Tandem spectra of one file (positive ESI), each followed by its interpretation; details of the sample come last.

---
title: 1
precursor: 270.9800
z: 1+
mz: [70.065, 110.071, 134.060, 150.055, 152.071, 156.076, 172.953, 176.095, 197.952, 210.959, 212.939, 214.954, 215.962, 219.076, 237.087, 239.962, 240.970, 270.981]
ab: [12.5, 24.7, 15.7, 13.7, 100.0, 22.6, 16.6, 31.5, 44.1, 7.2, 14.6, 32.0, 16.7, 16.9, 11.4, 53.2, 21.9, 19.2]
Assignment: Neutral losses: CH2O to 240.970. Fragments with one fitting formula: 70.065 C4H8N+. No confident formula. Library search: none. Retention 25 s.

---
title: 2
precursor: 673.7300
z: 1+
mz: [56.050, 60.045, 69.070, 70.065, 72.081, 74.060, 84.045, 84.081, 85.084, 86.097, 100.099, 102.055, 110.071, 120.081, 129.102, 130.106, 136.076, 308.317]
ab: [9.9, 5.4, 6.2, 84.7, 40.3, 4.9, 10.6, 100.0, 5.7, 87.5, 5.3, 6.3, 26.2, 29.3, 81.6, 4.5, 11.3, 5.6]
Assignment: Fragments with one fitting formula: 136.076 C8H10NO+, 129.102 C6H13N2O+, 120.081 C8H10N+, 110.071 C5H8N3+, 102.055 C4H8NO2+, 86.097 C5H12N+, 84.081 C5H10N+, 84.045 C4H6NO+, 72.081 C4H10N+, 70.065 C4H8N+, 69.070 C5H9+, 60.045 C2H6NO+, 56.050 C3H6N+. Ranked ion formulas (unconfirmed): C46H93N2+, score 0.20. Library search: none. Retention 229 s.

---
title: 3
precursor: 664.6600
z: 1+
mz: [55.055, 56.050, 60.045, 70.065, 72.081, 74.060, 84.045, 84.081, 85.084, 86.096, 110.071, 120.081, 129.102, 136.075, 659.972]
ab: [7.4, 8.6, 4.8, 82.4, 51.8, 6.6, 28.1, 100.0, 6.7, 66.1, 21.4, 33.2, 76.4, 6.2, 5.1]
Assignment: Fragments with one fitting formula: 136.075 C8H10NO+, 129.102 C6H13N2O+, 120.081 C8H10N+, 110.071 C5H8N3+, 86.096 C5H12N+, 84.081 C5H10N+, 84.045 C4H6NO+, 74.060 C3H8NO+, 72.081 C4H10N+, 70.065 C4H8N+, 56.050 C3H6N+, 55.055 C4H7+. No confident formula. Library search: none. Retention 229 s.

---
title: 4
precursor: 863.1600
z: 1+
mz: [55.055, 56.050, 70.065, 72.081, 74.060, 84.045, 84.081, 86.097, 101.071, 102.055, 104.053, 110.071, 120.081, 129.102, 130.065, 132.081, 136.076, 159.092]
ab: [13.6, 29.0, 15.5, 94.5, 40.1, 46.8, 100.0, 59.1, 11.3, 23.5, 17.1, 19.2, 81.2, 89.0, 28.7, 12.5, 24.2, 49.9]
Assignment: Fragments with one fitting formula: 159.092 C10H11N2+, 136.076 C8H10NO+, 132.081 C9H10N+, 130.065 C9H8N+, 129.102 C6H13N2O+, 120.081 C8H10N+, 110.071 C5H8N3+, 102.055 C4H8NO2+, 101.071 C4H9N2O+, 86.097 C5H12N+, 84.081 C5H10N+, 84.045 C4H6NO+, 74.060 C3H8NO+, 72.081 C4H10N+, 70.065 C4H8N+, 56.050 C3H6N+, 55.055 C4H7+. No confident formula. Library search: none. Retention 243 s.

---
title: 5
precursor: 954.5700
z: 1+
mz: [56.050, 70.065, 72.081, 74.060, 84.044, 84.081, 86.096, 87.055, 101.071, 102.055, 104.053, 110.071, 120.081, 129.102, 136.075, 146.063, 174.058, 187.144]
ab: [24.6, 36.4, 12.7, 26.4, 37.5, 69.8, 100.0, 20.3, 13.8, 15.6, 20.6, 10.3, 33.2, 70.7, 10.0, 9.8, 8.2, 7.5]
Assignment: Fragments with one fitting formula: 136.075 C8H10NO+, 129.102 C6H13N2O+, 120.081 C8H10N+, 110.071 C5H8N3+, 102.055 C4H8NO2+, 101.071 C4H9N2O+, 87.055 C3H7N2O+, 86.096 C5H12N+, 84.081 C5H10N+, 84.044 C4H6NO+, 74.060 C3H8NO+, 72.081 C4H10N+, 70.065 C4H8N+, 56.050 C3H6N+. No confident formula. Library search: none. Retention 244 s.

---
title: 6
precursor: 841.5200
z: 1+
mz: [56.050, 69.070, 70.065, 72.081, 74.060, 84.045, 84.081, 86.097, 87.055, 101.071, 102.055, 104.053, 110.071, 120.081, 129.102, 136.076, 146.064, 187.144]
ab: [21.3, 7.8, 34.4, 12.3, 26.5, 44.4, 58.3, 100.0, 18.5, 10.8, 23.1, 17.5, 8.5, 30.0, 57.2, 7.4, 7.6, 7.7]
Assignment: Fragments with one fitting formula: 136.076 C8H10NO+, 129.102 C6H13N2O+, 120.081 C8H10N+, 110.071 C5H8N3+, 102.055 C4H8NO2+, 101.071 C4H9N2O+, 87.055 C3H7N2O+, 86.097 C5H12N+, 84.081 C5H10N+, 84.045 C4H6NO+, 74.060 C3H8NO+, 72.081 C4H10N+, 70.065 C4H8N+, 69.070 C5H9+, 56.050 C3H6N+. No confident formula. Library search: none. Retention 244 s.

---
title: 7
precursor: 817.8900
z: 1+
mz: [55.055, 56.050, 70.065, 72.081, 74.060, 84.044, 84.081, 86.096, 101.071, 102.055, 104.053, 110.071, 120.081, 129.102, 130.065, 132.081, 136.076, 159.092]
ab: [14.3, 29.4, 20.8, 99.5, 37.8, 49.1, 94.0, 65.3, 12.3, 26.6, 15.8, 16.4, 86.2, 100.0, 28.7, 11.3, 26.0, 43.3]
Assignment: Fragments with one fitting formula: 159.092 C10H11N2+, 136.076 C8H10NO+, 132.081 C9H10N+, 130.065 C9H8N+, 129.102 C6H13N2O+, 120.081 C8H10N+, 110.071 C5H8N3+, 102.055 C4H8NO2+, 101.071 C4H9N2O+, 86.096 C5H12N+, 84.081 C5H10N+, 84.044 C4H6NO+, 74.060 C3H8NO+, 72.081 C4H10N+, 70.065 C4H8N+, 56.050 C3H6N+, 55.055 C4H7+. No confident formula. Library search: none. Retention 245 s.

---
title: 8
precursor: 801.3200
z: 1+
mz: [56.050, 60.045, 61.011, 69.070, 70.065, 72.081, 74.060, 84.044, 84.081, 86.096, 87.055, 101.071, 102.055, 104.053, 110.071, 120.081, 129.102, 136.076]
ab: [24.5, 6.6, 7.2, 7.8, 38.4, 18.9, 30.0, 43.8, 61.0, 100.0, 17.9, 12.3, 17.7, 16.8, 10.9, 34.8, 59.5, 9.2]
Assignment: Fragments with one fitting formula: 136.076 C8H10NO+, 129.102 C6H13N2O+, 120.081 C8H10N+, 110.071 C5H8N3+, 102.055 C4H8NO2+, 101.071 C4H9N2O+, 87.055 C3H7N2O+, 86.096 C5H12N+, 84.081 C5H10N+, 84.044 C4H6NO+, 74.060 C3H8NO+, 72.081 C4H10N+, 70.065 C4H8N+, 69.070 C5H9+, 60.045 C2H6NO+, 56.050 C3H6N+. No confident formula. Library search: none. Retention 246 s.

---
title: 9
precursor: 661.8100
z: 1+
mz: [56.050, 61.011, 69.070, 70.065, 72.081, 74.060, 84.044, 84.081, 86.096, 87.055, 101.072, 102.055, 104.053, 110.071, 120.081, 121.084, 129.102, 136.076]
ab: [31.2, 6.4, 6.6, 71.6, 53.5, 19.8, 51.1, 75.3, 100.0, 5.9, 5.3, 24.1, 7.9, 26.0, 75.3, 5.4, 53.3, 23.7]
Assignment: Fragments with one fitting formula: 136.076 C8H10NO+, 129.102 C6H13N2O+, 120.081 C8H10N+, 110.071 C5H8N3+, 102.055 C4H8NO2+, 87.055 C3H7N2O+, 86.096 C5H12N+, 84.081 C5H10N+, 84.044 C4H6NO+, 74.060 C3H8NO+, 72.081 C4H10N+, 70.065 C4H8N+, 69.070 C5H9+, 56.050 C3H6N+. No confident formula. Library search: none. Retention 247 s.

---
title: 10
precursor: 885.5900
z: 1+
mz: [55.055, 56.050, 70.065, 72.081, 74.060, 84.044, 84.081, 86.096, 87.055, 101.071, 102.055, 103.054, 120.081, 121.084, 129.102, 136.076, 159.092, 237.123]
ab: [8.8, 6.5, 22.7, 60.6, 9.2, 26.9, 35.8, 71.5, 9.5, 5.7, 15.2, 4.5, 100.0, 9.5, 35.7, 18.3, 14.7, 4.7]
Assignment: Fragments with one fitting formula: 159.092 C10H11N2+, 136.076 C8H10NO+, 129.102 C6H13N2O+, 120.081 C8H10N+, 102.055 C4H8NO2+, 101.071 C4H9N2O+, 87.055 C3H7N2O+, 86.096 C5H12N+, 84.081 C5H10N+, 84.044 C4H6NO+, 74.060 C3H8NO+, 72.081 C4H10N+, 70.065 C4H8N+, 56.050 C3H6N+, 55.055 C4H7+. No confident formula. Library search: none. Retention 255 s.

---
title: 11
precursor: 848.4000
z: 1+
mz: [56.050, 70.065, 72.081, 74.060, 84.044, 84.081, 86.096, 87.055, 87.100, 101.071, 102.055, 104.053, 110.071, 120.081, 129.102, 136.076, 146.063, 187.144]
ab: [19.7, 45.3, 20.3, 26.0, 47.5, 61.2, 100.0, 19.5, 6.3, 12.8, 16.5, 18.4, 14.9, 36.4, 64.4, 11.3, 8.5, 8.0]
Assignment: Fragments with one fitting formula: 136.076 C8H10NO+, 129.102 C6H13N2O+, 120.081 C8H10N+, 110.071 C5H8N3+, 102.055 C4H8NO2+, 101.071 C4H9N2O+, 87.055 C3H7N2O+, 86.096 C5H12N+, 84.081 C5H10N+, 84.044 C4H6NO+, 74.060 C3H8NO+, 72.081 C4H10N+, 70.065 C4H8N+, 56.050 C3H6N+. No confident formula. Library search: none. Retention 257 s.

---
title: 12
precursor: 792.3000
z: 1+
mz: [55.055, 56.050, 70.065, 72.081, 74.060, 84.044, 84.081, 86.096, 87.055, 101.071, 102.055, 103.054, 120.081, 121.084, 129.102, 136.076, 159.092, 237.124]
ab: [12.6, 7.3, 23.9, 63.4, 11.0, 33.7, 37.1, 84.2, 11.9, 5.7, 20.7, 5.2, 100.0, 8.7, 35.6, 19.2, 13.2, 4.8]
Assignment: Fragments with one fitting formula: 159.092 C10H11N2+, 136.076 C8H10NO+, 129.102 C6H13N2O+, 120.081 C8H10N+, 103.054 C8H7+, 102.055 C4H8NO2+, 101.071 C4H9N2O+, 87.055 C3H7N2O+, 86.096 C5H12N+, 84.081 C5H10N+, 84.044 C4H6NO+, 74.060 C3H8NO+, 72.081 C4H10N+, 70.065 C4H8N+, 56.050 C3H6N+, 55.055 C4H7+. No confident formula. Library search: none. Retention 263 s.

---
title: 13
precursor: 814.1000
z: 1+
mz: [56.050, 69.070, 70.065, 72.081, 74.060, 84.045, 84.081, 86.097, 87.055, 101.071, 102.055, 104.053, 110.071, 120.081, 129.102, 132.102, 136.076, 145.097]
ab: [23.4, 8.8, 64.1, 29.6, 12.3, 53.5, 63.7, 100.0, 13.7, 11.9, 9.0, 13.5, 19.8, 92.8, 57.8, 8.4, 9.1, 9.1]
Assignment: Fragments with one fitting formula: 145.097 C6H13N2O2+, 136.076 C8H10NO+, 132.102 C6H14NO2+, 129.102 C6H13N2O+, 120.081 C8H10N+, 110.071 C5H8N3+, 102.055 C4H8NO2+, 101.071 C4H9N2O+, 87.055 C3H7N2O+, 86.097 C5H12N+, 84.081 C5H10N+, 84.045 C4H6NO+, 74.060 C3H8NO+, 72.081 C4H10N+, 70.065 C4H8N+, 69.070 C5H9+, 56.050 C3H6N+. No confident formula. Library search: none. Retention 263 s.

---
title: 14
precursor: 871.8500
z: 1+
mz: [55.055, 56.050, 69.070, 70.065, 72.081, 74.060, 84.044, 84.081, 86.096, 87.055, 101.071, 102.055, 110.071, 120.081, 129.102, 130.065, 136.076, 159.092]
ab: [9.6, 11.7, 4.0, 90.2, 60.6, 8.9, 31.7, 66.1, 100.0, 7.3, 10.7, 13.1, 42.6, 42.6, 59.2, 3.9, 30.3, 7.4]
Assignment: Fragments with one fitting formula: 159.092 C10H11N2+, 136.076 C8H10NO+, 129.102 C6H13N2O+, 120.081 C8H10N+, 110.071 C5H8N3+, 102.055 C4H8NO2+, 101.071 C4H9N2O+, 87.055 C3H7N2O+, 86.096 C5H12N+, 84.081 C5H10N+, 84.044 C4H6NO+, 74.060 C3H8NO+, 72.081 C4H10N+, 70.065 C4H8N+, 56.050 C3H6N+, 55.055 C4H7+. No confident formula. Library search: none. Retention 271 s.

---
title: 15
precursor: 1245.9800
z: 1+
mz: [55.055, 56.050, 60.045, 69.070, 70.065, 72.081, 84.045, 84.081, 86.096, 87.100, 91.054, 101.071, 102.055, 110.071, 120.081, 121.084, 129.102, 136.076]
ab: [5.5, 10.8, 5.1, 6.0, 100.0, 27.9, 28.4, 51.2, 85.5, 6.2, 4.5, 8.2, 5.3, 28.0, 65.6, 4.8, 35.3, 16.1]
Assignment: Fragments with one fitting formula: 136.076 C8H10NO+, 129.102 C6H13N2O+, 120.081 C8H10N+, 110.071 C5H8N3+, 102.055 C4H8NO2+, 101.071 C4H9N2O+, 86.096 C5H12N+, 84.081 C5H10N+, 84.045 C4H6NO+, 72.081 C4H10N+, 70.065 C4H8N+, 69.070 C5H9+, 60.045 C2H6NO+, 56.050 C3H6N+, 55.055 C4H7+. No confident formula. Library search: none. Retention 279 s.

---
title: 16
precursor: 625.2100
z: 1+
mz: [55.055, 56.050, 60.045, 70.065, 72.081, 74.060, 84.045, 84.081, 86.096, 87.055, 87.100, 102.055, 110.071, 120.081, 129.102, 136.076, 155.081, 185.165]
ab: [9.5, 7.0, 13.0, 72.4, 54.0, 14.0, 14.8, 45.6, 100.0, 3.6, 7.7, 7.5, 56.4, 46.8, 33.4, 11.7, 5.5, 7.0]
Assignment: Fragments with one fitting formula: 155.081 C7H11N2O2+, 136.076 C8H10NO+, 129.102 C6H13N2O+, 120.081 C8H10N+, 110.071 C5H8N3+, 102.055 C4H8NO2+, 86.096 C5H12N+, 84.081 C5H10N+, 84.045 C4H6NO+, 74.060 C3H8NO+, 72.081 C4H10N+, 70.065 C4H8N+, 60.045 C2H6NO+, 56.050 C3H6N+, 55.055 C4H7+. Ranked ion formulas (unconfirmed): C25H33N6O13+, score 0.08. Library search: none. Retention 280 s.

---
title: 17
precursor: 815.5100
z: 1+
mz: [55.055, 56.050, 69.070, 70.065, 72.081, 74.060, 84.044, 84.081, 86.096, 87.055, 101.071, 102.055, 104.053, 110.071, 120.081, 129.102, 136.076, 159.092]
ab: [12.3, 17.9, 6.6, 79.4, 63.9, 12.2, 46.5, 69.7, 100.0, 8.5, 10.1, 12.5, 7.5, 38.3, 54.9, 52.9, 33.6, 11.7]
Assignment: Fragments with one fitting formula: 159.092 C10H11N2+, 136.076 C8H10NO+, 129.102 C6H13N2O+, 120.081 C8H10N+, 110.071 C5H8N3+, 102.055 C4H8NO2+, 101.071 C4H9N2O+, 87.055 C3H7N2O+, 86.096 C5H12N+, 84.081 C5H10N+, 84.044 C4H6NO+, 74.060 C3H8NO+, 72.081 C4H10N+, 70.065 C4H8N+, 69.070 C5H9+, 56.050 C3H6N+, 55.055 C4H7+. No confident formula. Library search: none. Retention 280 s.

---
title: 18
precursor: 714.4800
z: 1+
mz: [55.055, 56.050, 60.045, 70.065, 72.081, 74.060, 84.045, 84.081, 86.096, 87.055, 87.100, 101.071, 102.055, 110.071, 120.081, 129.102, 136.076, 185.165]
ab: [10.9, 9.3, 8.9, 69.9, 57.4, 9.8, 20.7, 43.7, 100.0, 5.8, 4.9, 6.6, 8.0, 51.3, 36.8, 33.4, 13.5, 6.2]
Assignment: Fragments with one fitting formula: 136.076 C8H10NO+, 129.102 C6H13N2O+, 120.081 C8H10N+, 110.071 C5H8N3+, 102.055 C4H8NO2+, 101.071 C4H9N2O+, 87.055 C3H7N2O+, 86.096 C5H12N+, 84.081 C5H10N+, 84.045 C4H6NO+, 74.060 C3H8NO+, 72.081 C4H10N+, 70.065 C4H8N+, 60.045 C2H6NO+, 56.050 C3H6N+, 55.055 C4H7+. No confident formula. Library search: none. Retention 280 s.

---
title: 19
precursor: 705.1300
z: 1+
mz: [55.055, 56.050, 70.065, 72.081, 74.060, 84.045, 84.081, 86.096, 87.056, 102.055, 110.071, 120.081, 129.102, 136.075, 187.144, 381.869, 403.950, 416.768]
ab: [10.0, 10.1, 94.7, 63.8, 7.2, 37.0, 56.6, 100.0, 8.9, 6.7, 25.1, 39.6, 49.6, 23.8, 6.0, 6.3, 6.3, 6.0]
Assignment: Fragments with one fitting formula: 136.075 C8H10NO+, 129.102 C6H13N2O+, 120.081 C8H10N+, 110.071 C5H8N3+, 102.055 C4H8NO2+, 87.056 C3H7N2O+, 86.096 C5H12N+, 84.081 C5H10N+, 84.045 C4H6NO+, 74.060 C3H8NO+, 72.081 C4H10N+, 70.065 C4H8N+, 56.050 C3H6N+, 55.055 C4H7+. No confident formula. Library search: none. Retention 338 s.

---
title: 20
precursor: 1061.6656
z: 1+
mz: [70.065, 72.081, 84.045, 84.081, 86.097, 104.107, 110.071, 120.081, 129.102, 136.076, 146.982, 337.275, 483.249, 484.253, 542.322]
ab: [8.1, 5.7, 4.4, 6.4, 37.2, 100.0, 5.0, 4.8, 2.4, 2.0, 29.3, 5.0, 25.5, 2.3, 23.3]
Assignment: Fragments with one fitting formula: 110.071 C5H8N3+, 104.107 C5H14NO+, 86.097 C5H12N+, 84.081 C5H10N+, 72.081 C4H10N+, 70.065 C4H8N+. No confident formula. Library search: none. Retention 355 s.

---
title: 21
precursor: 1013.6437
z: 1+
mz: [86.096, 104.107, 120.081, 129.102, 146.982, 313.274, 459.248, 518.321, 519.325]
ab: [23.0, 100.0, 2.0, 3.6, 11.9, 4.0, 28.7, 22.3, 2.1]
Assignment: Fragments with one fitting formula: 104.107 C5H14NO+, 86.096 C5H12N+. No confident formula. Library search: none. Retention 369 s.

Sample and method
Sample origin: Mus musculus
Instrument: Q Exactive
Run details: extract: methanol-water (1:1); method: reverse phase C18, positive ESI, Q Exactive; material: jejunum
Dataset: ABX 3D Mouse Plates 1-16
Keywords: 3DMouse
